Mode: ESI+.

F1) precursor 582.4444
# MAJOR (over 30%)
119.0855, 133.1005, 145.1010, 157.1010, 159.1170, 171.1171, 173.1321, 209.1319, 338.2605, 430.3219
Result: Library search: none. No formula scored well. Low-mass fragments fit 173.1321 C13H17+, 171.1171 C13H15+, 159.1170 C12H15+, 157.1010 C12H13+, 145.1010 C11H13+, 119.0855 C9H11+. It comes off at 631 s.

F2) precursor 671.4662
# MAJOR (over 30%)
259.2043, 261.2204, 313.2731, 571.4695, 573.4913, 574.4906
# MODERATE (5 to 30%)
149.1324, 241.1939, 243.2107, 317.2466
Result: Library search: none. No formula scored well. Mass differences fit H3PO4 to 573.4913. Low-mass fragments fit 149.1324 C11H17+. It comes off at 627 s.

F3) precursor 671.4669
# MAJOR (over 30%)
261.2207 [C18H29O+], 573.4881 [C37H65O4+], 574.4897
# MODERATE (5 to 30%)
155.0121, 239.2355, 243.2094, 259.2032, 313.2755, 317.2469 [C21H33O2+], 571.4766
Result: Best ion formula, uncertain: C37H68O8P+. This spectrum alone may not be enough to confirm it. It comes off at 629 s.

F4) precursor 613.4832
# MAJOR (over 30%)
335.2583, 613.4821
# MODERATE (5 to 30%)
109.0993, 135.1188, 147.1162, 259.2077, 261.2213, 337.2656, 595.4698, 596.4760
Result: Composition C39H65O5+; not identified further. This scan alone may not settle the call. It comes off at 578 s.

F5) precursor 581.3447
# MAJOR (over 30%)
227.1264, 483.3683 [C28H51O6+], 484.3729
# MODERATE (5 to 30%)
125.0965 [C8H13O+], 153.0905 [C9H13O2+], 155.0101 [C3H8O5P+], 171.1027 [C9H15O3+], 189.1120 [C9H17O4+], 239.2364 [C16H31O+], 313.2745 [C19H37O3+]
Result: Tentatively the lipid PA 25:1;O2 (C28H53O10P, [M+H]+). It comes off at 486 s.

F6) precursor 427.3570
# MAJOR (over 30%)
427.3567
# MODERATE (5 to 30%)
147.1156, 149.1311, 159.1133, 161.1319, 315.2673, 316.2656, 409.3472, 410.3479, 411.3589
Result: Composition C29H47O2+; not identified further. It comes off at 575 s.

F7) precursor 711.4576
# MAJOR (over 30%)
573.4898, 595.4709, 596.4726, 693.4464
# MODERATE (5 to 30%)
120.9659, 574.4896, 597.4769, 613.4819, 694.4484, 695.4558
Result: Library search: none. No formula scored well. Mass differences fit H2O to 693.4464, H3PO4 to 613.4819. It comes off at 632 s.

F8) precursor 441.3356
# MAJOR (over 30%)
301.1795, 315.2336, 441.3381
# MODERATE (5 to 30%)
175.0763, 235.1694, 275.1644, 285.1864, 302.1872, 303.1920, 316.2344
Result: Best ion formula, uncertain: C29H45O3+. It comes off at 499 s.

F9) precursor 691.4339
# MAJOR (over 30%)
259.2057 [C18H27O+], 335.2572 [C21H35O3+], 593.4566 [C39H61O4+], 594.4601
# MODERATE (5 to 30%)
133.1009 [C10H13+], 161.1323 [C12H17+], 241.1946 [C18H25+], 260.2080, 315.2295, 691.4315 [precursor]
Result: C39H64O8P+; most likely C39H63O8P as [M+H]+. No structure assigned. Class: Glycerophospholipids. It comes off at 555 s.

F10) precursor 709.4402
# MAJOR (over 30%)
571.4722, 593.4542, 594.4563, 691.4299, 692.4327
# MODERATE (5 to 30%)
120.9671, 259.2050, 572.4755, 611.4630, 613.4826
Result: Best ion formula, uncertain: C37H67NaO9P+. It comes off at 605 s.

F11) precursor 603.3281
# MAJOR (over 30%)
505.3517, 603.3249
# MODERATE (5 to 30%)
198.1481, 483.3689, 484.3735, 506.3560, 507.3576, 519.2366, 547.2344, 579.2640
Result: Composition C28H53NaO10P+; not identified further. This ion alone may not settle the call. It comes off at 490 s.

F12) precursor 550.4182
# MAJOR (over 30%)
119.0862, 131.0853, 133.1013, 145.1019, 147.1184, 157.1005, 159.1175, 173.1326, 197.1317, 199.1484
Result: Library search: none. No formula scored well. Low-mass fragments fit 173.1326 C13H17+, 159.1175 C12H15+, 145.1019 C11H13+, 133.1013 C10H13+, 131.0853 C10H11+, 119.0862 C9H11+. It comes off at 646 s.

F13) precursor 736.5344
# MAJOR (over 30%)
736.5345 [precursor]
# MINOR (up to 5%)
482.3089 [C24H45NNaO7+], 597.4838 [C37H66NaO4+]
Result: Tentatively the lipid HexCer 34:2;O3 (C40H75NO9, [M+Na]+). This ion alone may not settle the call. It comes off at 596 s.

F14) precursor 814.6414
# MAJOR (over 30%)
280.2642 [C18H34NO+], 634.5771 [C40H76NO4+], 635.5785, 652.5864 [C40H78NO5+]
# MODERATE (5 to 30%)
262.2527 [C18H32N+], 298.2714, 616.5686 [C40H74NO3+], 636.5836, 653.5931, 811.6114
Result: Tentatively the lipid HexCer 40:2;O4 (C46H87NO10, [M+H]+). It comes off at 647 s.

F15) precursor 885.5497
# MAJOR (over 30%)
607.2548 [C35H35N4O6+], 608.2581
# MODERATE (5 to 30%)
547.2334 [C33H31N4O4+], 548.2359, 606.2485 [C35H34N4O6+•], 609.2625, 885.5507 [precursor]
# MINOR (up to 5%)
579.2562, 607.1567, 857.5554
Result: C55H73N4O6+; most likely C55H72N4O6 as [M+H]+. No structure assigned. Class: Tetrapyrroles and derivatives. It comes off at 621 s.
Ranked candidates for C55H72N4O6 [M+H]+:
C=CC1=C(C)C2=NC1=CC1=NC(=C(CC)C1=CO)C=c1[nH]c3c(c1C)C(=O)C(C(=O)OC)C=3C1=NC(=C2)C(C)C1CCC(=O)OCC=C(C)CCCC(C)CCCC(C)CCCC(C)C 0.30
C=CC1=C(C)C2=NC1=CC1=NC(=CC3=NC4=C(C5=NC(=C2)C(C)C5CCC(=O)OCC=C(C)CCCC(C)CCCC(C)CCCC(C)C)C(O)(C(=O)OC)C(=O)C4=C3C)C(CC)=C1C 0.07
C=CC1=C2C=C3N=C(C=c4[nH]c5c(c4C)C(=O)C(C(=O)OC)C=5C4=NC(=CC(=N2)C1=CO)C(C)C4CCC(=O)OCC=C(C)CCCC(C)CCCC(C)CCCC(C)C)C(CC)=C3C 0.04
not listed 0.59

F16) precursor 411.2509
# MAJOR (over 30%)
98.9845 [H4O4P+], 155.0104 [C3H8O5P+], 313.2735 [C19H37O3+]
# MODERATE (5 to 30%)
95.0860 [C7H11+], 109.1003, 137.1332 [C10H17+], 173.0214 [C3H10O6P+], 239.2327, 314.2787
# MINOR (up to 5%)
83.0863 [C6H11+]
Result: Likely the lipid LPA 16:0 (C19H39O7P, [M+H]+). It comes off at 448 s.

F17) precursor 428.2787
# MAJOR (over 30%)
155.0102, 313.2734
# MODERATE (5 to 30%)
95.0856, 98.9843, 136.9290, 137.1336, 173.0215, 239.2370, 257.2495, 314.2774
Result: Composition C19H43NO7P+; not identified further. It comes off at 448 s.

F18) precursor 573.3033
# MAJOR (over 30%)
313.2744 [C19H37O3+]
# MODERATE (5 to 30%)
155.0099 [C3H8O5P+], 314.2765
# MINOR (up to 5%)
95.0873, 98.9838, 173.0216, 239.2359, 261.0352, 335.0723
Result: Likely the lipid LPI 16:0 (C25H49O12P, [M+H]+). It comes off at 408 s.

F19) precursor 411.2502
# MAJOR (over 30%)
98.9844 [H4O4P+], 155.0112 [C3H8O5P+], 313.2738 [C19H37O3+]
# MODERATE (5 to 30%)
85.1025, 95.0869, 109.1012 [C8H13+], 173.0201, 239.2365 [C16H31O+], 314.2768
# MINOR (up to 5%)
116.9971
Result: Likely the lipid LPA 16:0 (C19H39O7P, [M+H]+). It comes off at 447 s.

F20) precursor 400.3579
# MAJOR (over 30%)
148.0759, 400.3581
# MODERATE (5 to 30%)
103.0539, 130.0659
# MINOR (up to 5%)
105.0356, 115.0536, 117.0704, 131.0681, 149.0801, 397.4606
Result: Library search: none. Formula candidates: C27H46NO+ (58% of fragment height). If right, neutral C27H45NO, [M+H]+. Assuming C27H46NO+: main product ions: 148.0759 C9H10NO+, 130.0659 C9H8N+, 115.0536 C9H7+, 103.0539 C8H7+. It comes off at 609 s.

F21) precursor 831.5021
# MAJOR (over 30%)
313.2741 [C19H37O3+], 571.4719 [C37H63O4+], 572.4749, 573.4868 [C37H65O4+]
# MODERATE (5 to 30%)
184.0723 [C9H12O4+•], 241.1951 [C18H25+], 259.2061 [C18H27O+], 314.2780, 315.2330 [C21H31O2+], 574.4908
Result: Tentatively the lipid PI 34:4 (C43H75O13P, [M+H]+). It comes off at 550 s.

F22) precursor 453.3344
# MAJOR (over 30%)
187.0365 [C9H8NaO3+]
# MODERATE (5 to 30%)
188.0385, 205.0470, 453.3386 [precursor]
Result: Best ion formula, uncertain: C28H46NaO3+. It comes off at 642 s.
Ranked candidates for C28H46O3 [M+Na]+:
Cc1c(O)cc2c(c1C=O)OC(C)(CCCC(C)CCCC(C)CCCC(C)C)CC2 0.11
Cc1cc(O)c(C=O)c2c1OC(C)(CCCC(C)CCCC(C)CCCC(C)C)CC2 0.10
CC(=O)c1c(O)ccc2c1OC(C)(CCCC(C)CCCC(C)CCCC(C)C)CC2 0.06
CC(=O)c1cc2c(cc1O)OC(C)(CCCC(C)CCCC(C)CCCC(C)C)CC2 0.04
not listed 0.69

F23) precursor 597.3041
# MAJOR (over 30%)
337.2736 [C21H37O3+]
# MODERATE (5 to 30%)
98.9851 [H4O4P+], 155.0110 [C3H8O5P+], 263.2398, 338.2775
# MINOR (up to 5%)
137.1289, 173.0224, 261.0328, 335.0757, 339.2810
Result: Tentatively the lipid LPI 18:2 (C27H49O12P, [M+H]+). It comes off at 396 s.

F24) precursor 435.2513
# MAJOR (over 30%)
337.2735 [C21H37O3+]
# MODERATE (5 to 30%)
95.0864 [C7H11+], 98.9860, 109.1017 [C8H13+], 133.1010 [C10H13+], 135.1185, 155.0096, 245.2260 [C18H29+], 263.2349, 338.2784
Result: Likely the lipid LPA 18:2 (C21H39O7P, [M+H]+). This scan alone may not settle the call. It comes off at 424 s.

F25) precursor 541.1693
# MAJOR (over 30%)
139.0385 [C7H7O3+], 151.0377, 163.0391 [C9H7O3+], 221.1180 [C13H17O3+]
# MODERATE (5 to 30%)
140.0410, 153.0183 [C7H5O4+], 165.0555 [C9H9O3+], 219.0995, 301.0729, 319.0781
Result: Composition C28H29O11+; not identified further. This scan alone may not settle the call. It comes off at 295 s.

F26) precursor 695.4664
# MAJOR (over 30%)
597.4869 [C39H65O4+], 598.4906, 695.4670 [precursor]
# MODERATE (5 to 30%)
261.2212 [C18H29O+], 262.2519, 337.2739 [C21H37O3+], 523.4495, 541.4661, 595.4714 [C39H63O4+], 599.4922
Result: C39H68O8P+; most likely C39H67O8P as [M+H]+. No structure assigned. Class: Glycerophospholipids. This scan alone may not settle the call. It comes off at 604 s.

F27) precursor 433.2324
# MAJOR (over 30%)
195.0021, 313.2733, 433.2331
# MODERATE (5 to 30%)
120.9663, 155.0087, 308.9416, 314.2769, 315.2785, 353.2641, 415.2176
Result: Composition C19H39NaO7P+; not identified further. This ion alone may not settle the call. It comes off at 446 s.

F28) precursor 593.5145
# MAJOR (over 30%)
313.2744 [C19H37O3+], 337.2743 [C21H37O3+]
# MODERATE (5 to 30%)
95.0860 [C7H11+], 109.1017 [C8H13+], 245.2246, 263.2375 [C18H31O+], 314.2774, 338.2753, 575.5035 [C37H67O4+], 576.5090
Result: Best ion formula, uncertain: C37H69O5+. It comes off at 637 s.

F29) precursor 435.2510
# MAJOR (over 30%)
98.9856, 155.0107 [C3H8O5P+], 337.2732 [C21H37O3+]
# MODERATE (5 to 30%)
95.0864 [C7H11+], 109.1009 [C8H13+], 149.1322 [C11H17+], 173.0195, 245.2265 [C18H29+], 263.2364 [C18H31O+], 338.2782
Result: Tentatively the lipid LPA 18:2 (C21H39O7P, [M+H]+). It comes off at 431 s.

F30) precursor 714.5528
# MAJOR (over 30%)
262.2532 [C18H32N+]
# MODERATE (5 to 30%)
250.2531 [C17H32N+], 263.2563, 280.2639 [C18H34NO+], 504.4779 [C33H62NO2+], 516.4783 [C34H62NO2+], 517.4820, 534.4889 [C34H64NO3+], 535.4922, 696.5408 [C40H74NO8+]
Result: Tentatively the lipid HexCer 34:2;O3 (C40H75NO9, [M+H]+). It comes off at 596 s.

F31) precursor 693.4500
# MAJOR (over 30%)
595.4728 [C39H63O4+], 596.4774, 693.4462
# MODERATE (5 to 30%)
261.2226 [C18H29O+], 521.4359 [C36H57O2+], 539.4456, 540.4501, 593.4595 [C39H61O4+], 597.4826, 691.4389
Result: C39H66O8P+; most likely C39H65O8P as [M+H]+. No structure assigned. It comes off at 572 s.

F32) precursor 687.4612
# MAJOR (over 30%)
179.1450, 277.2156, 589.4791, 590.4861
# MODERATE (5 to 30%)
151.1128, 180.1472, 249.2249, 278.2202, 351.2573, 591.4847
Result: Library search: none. No formula scored well. It comes off at 653 s.

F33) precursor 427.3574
# MAJOR (over 30%)
427.3562 [precursor]
# MODERATE (5 to 30%)
83.0863 [C6H11+], 121.1015 [C9H13+], 147.1170 [C11H15+], 149.1293, 175.1116 [C12H15O+], 315.2668, 316.2711, 409.3463 [C29H45O+], 410.3481
Result: Best ion formula, uncertain: C29H47O2+. This scan alone may not settle the call. It comes off at 573 s.
Ranked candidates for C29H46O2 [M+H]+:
7-Oxostigmasterol, CCC(C=CC(C)C1CCC2C3C(=O)C=C4CC(O)CCC4(C)C3CCC12C)C(C)C 0.09
CCC(C=CC(C)C1CCC2C3C(O)CC4=CC(=O)CCC4(C)C3CCC12C)C(C)C 0.08
CC=C(CCC(C)C1CCC2C3C(=O)C=C4CC(O)CCC4(C)C3CCC12C)C(C)C 0.07
not listed 0.76

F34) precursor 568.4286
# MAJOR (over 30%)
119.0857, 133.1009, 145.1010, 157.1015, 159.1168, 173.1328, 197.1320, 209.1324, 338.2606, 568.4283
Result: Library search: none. Formula candidates: C36H59NO2P+ (96% of fragment height). Low-mass fragments fit 173.1328 C13H17+, 159.1168 C12H15+, 157.1015 C12H13+, 145.1010 C11H13+, 133.1009 C10H13+, 119.0857 C9H11+. It comes off at 581 s.

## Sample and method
Source given for the study: food metagenome
MS platform: maXis
Study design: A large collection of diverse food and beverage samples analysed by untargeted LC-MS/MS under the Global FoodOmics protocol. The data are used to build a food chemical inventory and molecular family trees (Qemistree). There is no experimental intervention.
Material: Silver Needles
Method: dilution 5x
Study: GFOP - subsets - Qemistree
